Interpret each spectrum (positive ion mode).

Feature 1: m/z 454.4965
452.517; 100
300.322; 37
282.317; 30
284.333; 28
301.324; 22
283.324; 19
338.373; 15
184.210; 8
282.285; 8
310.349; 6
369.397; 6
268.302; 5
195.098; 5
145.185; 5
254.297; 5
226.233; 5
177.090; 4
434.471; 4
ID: Ion formula probably C30H64NO+. A better scan would help confirm this. RT 10.6 min.

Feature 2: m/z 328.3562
282.316; 100 C19H40N+ (loss of C2H6O)
283.317; 15
326.378; 15
240.869; 5
116.109; 5
114.136; 5
128.143; 5
198.227; 5
207.123; 4
115.968; 4
272.287; 3
ID: Ion C21H46NO+, likely [M+H]+ of C21H45NO; structure open. A better scan would help confirm this. Confidence 0.84. RT 10.1 min.

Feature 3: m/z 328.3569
282.315; 100 C19H40N+ (loss of C2H6O)
283.318; 13
326.380; 12
328.356; 9 C21H46NO+ precursor
268.302; 7 C18H38N+ (loss of C3H8O)
184.209; 4
173.184; 3
98.060; 3
165.118; 3
109.103; 3
ID: Ion formula probably C21H46NO+. Confidence 0.84. RT 10.1 min.

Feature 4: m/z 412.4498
282.315; 100 C19H40N+
300.326; 100 C19H42NO+
412.450; 41 C27H58NO+ precursor
394.438; 40
284.331; 37 C19H42N+
283.319; 23
301.330; 22
410.467; 12
352.396; 10 C24H50N+ (loss of C3H8O)
285.339; 10
395.443; 9
128.148; 6
312.360; 5
170.192; 4
310.350; 4 C21H44N+
254.281; 4
256.300; 3
216.234; 3
ID: Ion formula probably C27H58NO+. Confidence 0.74. RT 10.3 min.

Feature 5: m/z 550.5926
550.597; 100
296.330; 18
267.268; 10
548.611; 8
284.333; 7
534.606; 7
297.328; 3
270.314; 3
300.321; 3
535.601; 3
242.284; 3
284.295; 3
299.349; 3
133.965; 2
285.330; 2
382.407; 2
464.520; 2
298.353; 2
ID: Ion formula probably C37H76NO+. RT 10.5 min.

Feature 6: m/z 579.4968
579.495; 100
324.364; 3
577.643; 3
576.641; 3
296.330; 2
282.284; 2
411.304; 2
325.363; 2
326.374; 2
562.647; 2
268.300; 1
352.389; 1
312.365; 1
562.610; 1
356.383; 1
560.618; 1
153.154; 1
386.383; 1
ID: Ion formula probably C34H68NaO5+. This ion alone may not settle the call. RT 10.6 min.

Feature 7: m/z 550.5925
550.593; 100 C37H76NO+ precursor
267.269; 21 C18H35O+
296.331; 15 C20H42N+
284.328; 8
298.341; 6
548.604; 5
284.295; 5 C18H38NO+
297.332; 5
282.315; 4 C19H40N+
535.602; 3
534.583; 3
300.331; 3
270.321; 2
268.302; 2 C18H38N+
268.268; 2
282.281; 2 C18H36NO+
398.396; 2
272.313; 2
ID: Ion formula probably C37H76NO+. A better scan would help confirm this. Confidence 0.81. RT 10.4 min.

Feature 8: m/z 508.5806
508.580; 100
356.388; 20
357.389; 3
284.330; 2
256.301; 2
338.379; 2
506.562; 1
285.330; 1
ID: Ion formula probably C35H74N+. A better scan would help confirm this. RT 10.3 min.

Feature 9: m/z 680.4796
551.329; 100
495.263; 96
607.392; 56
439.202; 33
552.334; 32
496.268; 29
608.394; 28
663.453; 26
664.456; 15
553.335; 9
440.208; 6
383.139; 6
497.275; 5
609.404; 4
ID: Ion formula probably C42H67NO4P+. A better scan would help confirm this. RT 10.2 min.

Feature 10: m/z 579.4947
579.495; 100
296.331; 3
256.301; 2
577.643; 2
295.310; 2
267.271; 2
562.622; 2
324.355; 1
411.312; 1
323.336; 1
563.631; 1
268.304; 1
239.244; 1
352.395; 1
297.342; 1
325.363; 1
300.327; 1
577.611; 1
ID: The ion is C34H68NaO5+. This ion alone may not settle the call. RT 10.6 min.

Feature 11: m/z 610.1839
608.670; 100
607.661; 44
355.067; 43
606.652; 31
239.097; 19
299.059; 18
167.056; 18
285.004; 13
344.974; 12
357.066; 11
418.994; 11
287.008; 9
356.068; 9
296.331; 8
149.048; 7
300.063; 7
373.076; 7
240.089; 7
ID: Likely siloxane background ion. A better scan would help confirm this. Confidence 0.93. RT 10.1 min.

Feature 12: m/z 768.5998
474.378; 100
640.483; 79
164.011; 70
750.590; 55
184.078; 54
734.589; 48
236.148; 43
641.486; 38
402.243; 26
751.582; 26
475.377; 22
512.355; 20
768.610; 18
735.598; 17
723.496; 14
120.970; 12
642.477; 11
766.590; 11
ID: Losses from the precursor: NH3 to 751.582. RT 10.6 min.

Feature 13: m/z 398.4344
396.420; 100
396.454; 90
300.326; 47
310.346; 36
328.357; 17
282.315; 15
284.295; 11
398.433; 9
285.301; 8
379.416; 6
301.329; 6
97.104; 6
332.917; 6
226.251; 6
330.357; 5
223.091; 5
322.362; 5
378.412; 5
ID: Ion formula probably C26H56NO+. A better scan would help confirm this. RT 10.2 min.

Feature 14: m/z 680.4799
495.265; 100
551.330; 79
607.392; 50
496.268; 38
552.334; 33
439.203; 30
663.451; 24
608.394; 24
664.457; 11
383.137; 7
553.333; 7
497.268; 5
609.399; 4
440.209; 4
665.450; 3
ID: Ion formula probably C42H67NO4P+. RT 10.3 min.

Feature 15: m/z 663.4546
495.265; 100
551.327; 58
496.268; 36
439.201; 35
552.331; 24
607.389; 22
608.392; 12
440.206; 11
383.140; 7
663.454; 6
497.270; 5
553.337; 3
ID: Ion formula probably C42H64O4P+. This ion alone may not settle the call. RT 10.2 min.

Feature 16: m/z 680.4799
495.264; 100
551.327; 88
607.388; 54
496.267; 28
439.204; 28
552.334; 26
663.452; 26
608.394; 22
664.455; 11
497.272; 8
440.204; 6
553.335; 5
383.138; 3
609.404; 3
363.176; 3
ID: The ion is C42H67NO4P+. A better scan would help confirm this. RT 10.3 min.

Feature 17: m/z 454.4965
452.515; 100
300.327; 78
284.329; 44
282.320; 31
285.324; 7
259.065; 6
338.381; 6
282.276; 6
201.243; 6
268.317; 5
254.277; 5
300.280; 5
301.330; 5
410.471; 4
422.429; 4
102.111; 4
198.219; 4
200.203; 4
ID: Ion formula probably C30H64NO+. A better scan would help confirm this. RT 10.6 min.

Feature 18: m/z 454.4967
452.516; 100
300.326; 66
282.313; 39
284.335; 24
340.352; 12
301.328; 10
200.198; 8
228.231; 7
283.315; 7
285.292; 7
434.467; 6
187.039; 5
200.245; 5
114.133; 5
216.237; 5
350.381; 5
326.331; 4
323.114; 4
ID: Ion formula probably C30H64NO+. A better scan would help confirm this. RT 10.6 min.

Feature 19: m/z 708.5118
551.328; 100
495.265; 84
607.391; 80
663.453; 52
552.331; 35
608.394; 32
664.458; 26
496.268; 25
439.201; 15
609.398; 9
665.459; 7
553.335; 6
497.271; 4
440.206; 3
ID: Formula candidates: C37H75NO9P+ (score 0.12, explains 86%). RT 10.2 min.

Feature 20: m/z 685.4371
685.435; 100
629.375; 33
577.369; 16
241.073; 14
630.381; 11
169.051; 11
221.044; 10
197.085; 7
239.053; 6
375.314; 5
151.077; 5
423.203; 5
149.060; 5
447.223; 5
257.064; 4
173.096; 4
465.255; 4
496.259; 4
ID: Ion formula probably C42H63NaO4P+. This ion alone may not settle the call. RT 9.9 min.

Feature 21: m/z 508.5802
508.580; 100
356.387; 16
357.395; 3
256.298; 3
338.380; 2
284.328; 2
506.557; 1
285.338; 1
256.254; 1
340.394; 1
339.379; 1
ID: Ion formula probably C35H74N+. A better scan would help confirm this. RT 10.4 min.

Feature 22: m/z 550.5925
550.596; 100 C37H76NO+ precursor
296.332; 30 C20H42N+
267.268; 11
548.605; 8
284.333; 7 C19H42N+
268.274; 7
534.595; 5
298.346; 5 C20H44N+
535.597; 4
284.290; 4
270.282; 4 C17H36NO+
300.326; 4 C19H42NO+
297.332; 3
297.243; 3
298.319; 3
123.121; 3
548.444; 2
324.378; 2
ID: Ion formula probably C37H76NO+. A better scan would help confirm this. Confidence 0.80. RT 10.4 min.

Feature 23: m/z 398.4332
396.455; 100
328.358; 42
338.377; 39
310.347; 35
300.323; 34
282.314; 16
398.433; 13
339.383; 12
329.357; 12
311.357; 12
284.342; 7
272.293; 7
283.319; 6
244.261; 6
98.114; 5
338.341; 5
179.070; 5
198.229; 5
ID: Ion formula probably C26H56NO+. A better scan would help confirm this. RT 10.0 min.

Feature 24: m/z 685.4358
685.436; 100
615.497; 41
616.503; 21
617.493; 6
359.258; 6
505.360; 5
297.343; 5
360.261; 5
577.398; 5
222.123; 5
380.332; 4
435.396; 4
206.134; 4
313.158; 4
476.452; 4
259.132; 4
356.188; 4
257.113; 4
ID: Likely siloxane background ion. A better scan would help confirm this. Confidence 0.91. RT 10.6 min.

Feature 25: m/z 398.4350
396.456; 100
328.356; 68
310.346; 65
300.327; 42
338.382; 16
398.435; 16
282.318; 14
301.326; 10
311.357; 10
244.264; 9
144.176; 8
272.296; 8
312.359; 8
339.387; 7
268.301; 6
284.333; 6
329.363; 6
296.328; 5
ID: Ion formula probably C26H56NO+. A better scan would help confirm this. RT 10.0 min.

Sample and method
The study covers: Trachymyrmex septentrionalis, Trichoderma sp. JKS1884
Mass spectrometer: maXis
Study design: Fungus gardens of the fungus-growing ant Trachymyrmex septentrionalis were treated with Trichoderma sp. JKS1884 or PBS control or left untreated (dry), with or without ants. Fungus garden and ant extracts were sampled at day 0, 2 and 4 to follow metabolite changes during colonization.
Extract: dichloromethane:methanol 2:1
Material: fungus garden
Time: day 4
Treatment: Trichoderma sp. JKS1884
Title: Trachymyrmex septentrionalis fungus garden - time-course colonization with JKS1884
